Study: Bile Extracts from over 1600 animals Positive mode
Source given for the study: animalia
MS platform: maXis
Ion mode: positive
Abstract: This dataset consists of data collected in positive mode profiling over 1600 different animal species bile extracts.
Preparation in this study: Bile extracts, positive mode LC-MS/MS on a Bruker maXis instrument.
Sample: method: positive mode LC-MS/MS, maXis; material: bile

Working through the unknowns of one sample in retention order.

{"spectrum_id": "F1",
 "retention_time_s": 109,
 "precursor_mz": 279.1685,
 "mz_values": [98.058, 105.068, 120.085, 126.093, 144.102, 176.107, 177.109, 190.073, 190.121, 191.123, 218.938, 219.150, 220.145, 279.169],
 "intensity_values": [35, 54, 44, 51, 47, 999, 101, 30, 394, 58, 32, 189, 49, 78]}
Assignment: Best ion formula, uncertain: C15H23N2O3+. Confidence 0.62.
Assigned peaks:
279.169: C15H23N2O3+ (precursor)
219.150: C13H19N2O+
190.121: C12H16NO+
176.107: C11H14NO+
144.102: C7H14NO2+

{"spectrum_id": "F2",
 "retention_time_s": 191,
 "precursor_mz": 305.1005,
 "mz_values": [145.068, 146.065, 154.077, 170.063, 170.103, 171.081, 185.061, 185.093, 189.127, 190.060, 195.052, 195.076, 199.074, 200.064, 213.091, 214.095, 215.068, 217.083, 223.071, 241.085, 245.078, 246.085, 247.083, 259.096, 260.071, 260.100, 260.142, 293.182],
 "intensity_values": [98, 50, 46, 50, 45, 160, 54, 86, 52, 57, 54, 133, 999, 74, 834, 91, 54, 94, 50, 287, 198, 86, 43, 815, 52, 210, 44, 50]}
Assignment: Likely formula C16H16O6 ([M+H]+, ion C16H17O6+). Confidence 0.82.
Assigned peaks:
259.096: C15H15O4+
245.078: C14H13O4+
241.085: C15H13O3+
215.068: C13H11O3+
213.091: C14H13O2+
199.074: C13H11O2+
189.127: C13H17O+
171.081: C12H11O+

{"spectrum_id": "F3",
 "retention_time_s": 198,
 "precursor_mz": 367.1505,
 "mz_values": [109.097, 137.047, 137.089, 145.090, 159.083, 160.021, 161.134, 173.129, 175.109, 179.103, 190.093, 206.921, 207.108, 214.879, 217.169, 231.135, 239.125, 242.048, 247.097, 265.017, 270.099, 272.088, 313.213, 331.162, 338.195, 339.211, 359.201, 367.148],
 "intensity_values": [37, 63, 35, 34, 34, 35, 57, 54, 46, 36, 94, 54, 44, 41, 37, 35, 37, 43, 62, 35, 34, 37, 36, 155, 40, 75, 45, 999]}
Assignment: Best ion formula, uncertain: C17H28KO6+. Another ion of the same compound would help confirm this.
